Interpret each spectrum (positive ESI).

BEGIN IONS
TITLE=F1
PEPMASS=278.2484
95.085 100 C7H11+
81.070 94 C6H9+
149.023 67
109.102 47
135.116 45
107.086 32 C8H11+
261.219 29
67.054 26 C5H7+
93.070 21 C7H9+
123.117 20 C9H15+
79.056 19
149.097 17
121.103 16
205.160 16 C14H21O+ (C4H11N lost)
85.994 15
163.150 14
83.086 12 C6H11+
80.974 12
149.133 11 C11H17+
153.127 11 C10H17O+
109.066 10
168.150 10
119.085 9 C9H11+
126.099 9
243.209 9
95.049 9 C6H7O+
161.131 9
177.142 9
133.100 9
137.133 9 C10H17+
117.069 8
219.060 8
91.056 8
165.124 8
160.131 8
159.114 8
END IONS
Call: The ion is C18H32NO+. A better scan would help confirm this. Retention time: 10.0 min.

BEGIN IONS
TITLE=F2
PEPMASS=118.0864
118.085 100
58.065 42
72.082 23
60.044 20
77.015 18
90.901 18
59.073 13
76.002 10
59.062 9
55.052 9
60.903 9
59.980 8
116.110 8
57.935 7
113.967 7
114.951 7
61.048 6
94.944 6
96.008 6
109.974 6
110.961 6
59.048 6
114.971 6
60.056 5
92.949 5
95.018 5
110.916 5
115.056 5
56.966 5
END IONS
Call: The ion is C5H12NO2+. Retention time: 10.1 min.

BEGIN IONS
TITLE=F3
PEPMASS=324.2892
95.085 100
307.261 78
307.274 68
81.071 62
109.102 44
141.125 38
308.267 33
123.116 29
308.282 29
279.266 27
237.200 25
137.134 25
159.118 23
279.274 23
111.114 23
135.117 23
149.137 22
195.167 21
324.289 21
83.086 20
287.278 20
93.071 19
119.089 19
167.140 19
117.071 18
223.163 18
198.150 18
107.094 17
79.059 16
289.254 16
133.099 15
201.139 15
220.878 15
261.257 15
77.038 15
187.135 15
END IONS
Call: The ion is C20H38NO2+. Retention time: 10.1 min.

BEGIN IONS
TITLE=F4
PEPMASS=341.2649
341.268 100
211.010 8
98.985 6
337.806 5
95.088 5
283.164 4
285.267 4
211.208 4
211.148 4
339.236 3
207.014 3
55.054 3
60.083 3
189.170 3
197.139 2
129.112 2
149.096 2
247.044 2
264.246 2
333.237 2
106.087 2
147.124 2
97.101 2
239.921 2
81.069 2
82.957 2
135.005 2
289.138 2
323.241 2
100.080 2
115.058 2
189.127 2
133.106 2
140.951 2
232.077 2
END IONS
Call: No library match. No formula scored well. Fragments with one fitting formula: 147.124 C5H15N4O+, 106.087 C4H12NO2+, 97.101 C7H13+, 81.069 C6H9+, 55.054 C4H7+. Retention time: 10.1 min.

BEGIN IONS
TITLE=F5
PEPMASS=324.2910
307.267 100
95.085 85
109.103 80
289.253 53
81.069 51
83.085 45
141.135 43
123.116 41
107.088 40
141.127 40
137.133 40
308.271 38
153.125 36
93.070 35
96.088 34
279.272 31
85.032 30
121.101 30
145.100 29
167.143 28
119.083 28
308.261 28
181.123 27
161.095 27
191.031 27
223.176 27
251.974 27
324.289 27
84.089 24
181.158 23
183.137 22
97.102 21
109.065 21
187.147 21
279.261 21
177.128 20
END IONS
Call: The ion is C20H38NO2+. A better scan would help confirm this. Retention time: 10.1 min.

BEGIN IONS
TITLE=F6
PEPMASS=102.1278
102.128 100 C6H16N+ precursor
58.065 37 C3H8N+ (C3H8 lost)
74.097 31 C4H12N+ (C2H4 lost)
46.066 15 C2H8N+ (C4H8 lost)
72.081 9 C4H10N+ (C2H6 lost)
56.964 8
98.005 3
56.051 3
100.073 3
59.060 2
97.028 2
59.048 2
78.927 2
80.034 2
89.038 2
97.007 2
77.934 2
79.020 2
END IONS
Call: Tentatively Triethylamine, CCN(CC)CC (C6H15N, [M+H]+). Likely class: Organonitrogen compounds. A better scan would help confirm this. Retention time: 10.1 min.
Ranked candidates for C6H15N [M+H]+: Triethylamine, CCN(CC)CC: 63%; other: 37%

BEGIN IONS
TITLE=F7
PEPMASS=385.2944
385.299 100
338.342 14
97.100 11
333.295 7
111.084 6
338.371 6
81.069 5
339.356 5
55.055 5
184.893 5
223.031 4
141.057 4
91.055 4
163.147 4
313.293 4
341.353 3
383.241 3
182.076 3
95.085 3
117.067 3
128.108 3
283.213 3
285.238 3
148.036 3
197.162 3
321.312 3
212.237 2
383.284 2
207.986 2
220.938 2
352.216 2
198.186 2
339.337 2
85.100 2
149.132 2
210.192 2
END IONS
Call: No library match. No formula scored well. Fragments with one fitting formula: 163.147 C12H19+, 149.132 C11H17+, 95.085 C7H11+, 91.055 C7H7+, 55.055 C4H7+. Possible markers: 91.055 (benzyl or tropylium). Retention time: 10.1 min.

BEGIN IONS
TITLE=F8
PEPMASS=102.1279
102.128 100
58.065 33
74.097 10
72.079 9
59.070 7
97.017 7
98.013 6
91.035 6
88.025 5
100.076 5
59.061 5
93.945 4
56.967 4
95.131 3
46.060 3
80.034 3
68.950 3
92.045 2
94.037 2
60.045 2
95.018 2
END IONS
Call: Ion C6H16N+, likely [M+H]+ of C6H15N; structure open. Retention time: 10.1 min.

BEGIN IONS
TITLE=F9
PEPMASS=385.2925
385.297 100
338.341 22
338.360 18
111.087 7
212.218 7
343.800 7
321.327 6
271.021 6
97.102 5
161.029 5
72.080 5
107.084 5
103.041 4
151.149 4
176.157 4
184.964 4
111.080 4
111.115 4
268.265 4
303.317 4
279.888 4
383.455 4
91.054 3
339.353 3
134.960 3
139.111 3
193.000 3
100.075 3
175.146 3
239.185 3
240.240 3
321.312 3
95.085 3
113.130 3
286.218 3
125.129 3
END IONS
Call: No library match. No formula scored well. Fragments with one fitting formula: 151.149 C11H19+, 97.102 C7H13+, 95.085 C7H11+, 91.054 C7H7+, 72.080 C4H10N+. Possible markers: 91.054 (benzyl or tropylium). Retention time: 10.1 min.

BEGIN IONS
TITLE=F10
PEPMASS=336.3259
95.085 100 C7H11+
109.103 46
81.070 40 C6H9+
83.085 38 C6H11+
336.329 36 C22H42NO+ precursor
319.303 32
97.101 32 C7H13+
135.115 29
161.133 29 C12H17+
123.117 28 C9H15+
100.076 26 C5H10NO+
301.289 26 C22H37+ (H2O + NH3 lost)
86.059 25 C4H8NO+
93.070 24 C7H9+
175.147 24 C13H19+
137.132 22 C10H17+
107.086 21 C8H11+
69.069 19
320.305 19
151.098 18
156.143 18
177.176 18
133.102 18 C10H13+
67.056 17
89.060 17
164.155 16
114.092 16 C6H12NO+
334.217 16
122.981 15
123.081 15 C8H11O+
128.106 15 C7H14NO+
137.141 15
55.053 15 C4H7+
58.067 15
95.133 14
98.098 14
END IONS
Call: The ion is C22H42NO+. Retention time: 10.1 min.

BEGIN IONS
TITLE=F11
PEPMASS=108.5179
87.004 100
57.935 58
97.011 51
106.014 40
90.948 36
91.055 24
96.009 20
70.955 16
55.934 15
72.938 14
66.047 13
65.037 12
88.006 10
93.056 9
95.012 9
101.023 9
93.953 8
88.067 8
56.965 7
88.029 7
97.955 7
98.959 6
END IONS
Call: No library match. No formula scored well. Retention time: 10.2 min.

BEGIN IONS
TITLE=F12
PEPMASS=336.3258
81.070 100 C6H9+
95.086 76 C7H11+
97.102 76 C7H13+
319.298 72 C22H39O+ (NH3 lost)
109.103 71
301.294 49
69.070 48 C5H9+
107.085 45 C8H11+
135.119 43
83.085 42 C6H11+
133.101 39 C10H13+
111.118 39 C8H15+
123.118 36 C9H15+
105.069 32 C8H9+
125.132 32 C9H17+
67.054 30 C5H7+
97.066 30 C6H9O+
137.132 30 C10H17+
128.108 26
121.105 26
167.153 24
240.230 24
111.079 24
143.129 23
223.235 21
336.321 21
93.069 19
191.184 19
100.076 18 C5H10NO+
104.973 18
119.085 18 C9H11+
175.147 17
57.069 16 C4H9+
96.091 16
151.096 16
161.130 16
END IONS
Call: A weak lead: FA 22:2 amide, C22H41NO, [M+H]+. Retention time: 10.2 min.

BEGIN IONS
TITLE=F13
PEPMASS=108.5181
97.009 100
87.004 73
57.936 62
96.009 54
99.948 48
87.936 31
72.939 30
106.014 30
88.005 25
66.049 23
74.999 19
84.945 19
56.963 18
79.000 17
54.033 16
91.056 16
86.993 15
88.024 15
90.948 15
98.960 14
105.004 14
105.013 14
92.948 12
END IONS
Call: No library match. No formula scored well. Retention time: 10.2 min.

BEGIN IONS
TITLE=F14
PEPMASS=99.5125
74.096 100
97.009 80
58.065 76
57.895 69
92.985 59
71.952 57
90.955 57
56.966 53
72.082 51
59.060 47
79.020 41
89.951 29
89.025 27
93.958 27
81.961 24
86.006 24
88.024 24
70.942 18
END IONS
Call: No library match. No formula scored well. Retention time: 10.2 min.

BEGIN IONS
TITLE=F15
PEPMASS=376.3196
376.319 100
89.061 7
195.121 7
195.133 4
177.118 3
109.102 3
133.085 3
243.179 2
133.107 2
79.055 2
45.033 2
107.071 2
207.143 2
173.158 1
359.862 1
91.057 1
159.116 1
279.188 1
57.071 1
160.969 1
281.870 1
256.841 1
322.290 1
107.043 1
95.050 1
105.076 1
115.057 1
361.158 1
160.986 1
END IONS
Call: Best ion formula, uncertain: C24H42NO2+. Retention time: 10.2 min.

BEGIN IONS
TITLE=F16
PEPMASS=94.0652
94.065 100 C6H8N+ precursor
53.038 13 C4H5+ (C2H3N lost)
78.033 9 C5H4N+ (CH4 lost)
67.054 6 C5H7+ (HCN lost)
82.006 6
52.030 4
51.022 3 C4H3+ (C2H5N lost)
92.046 3
79.043 2
78.010 1
82.013 1
84.054 1
END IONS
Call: The ion is C6H8N+. A better scan would help confirm this. Retention time: 10.2 min.

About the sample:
Source: Dictyotales
MS platform: UHPLC-ESI-MS qTof
Preparation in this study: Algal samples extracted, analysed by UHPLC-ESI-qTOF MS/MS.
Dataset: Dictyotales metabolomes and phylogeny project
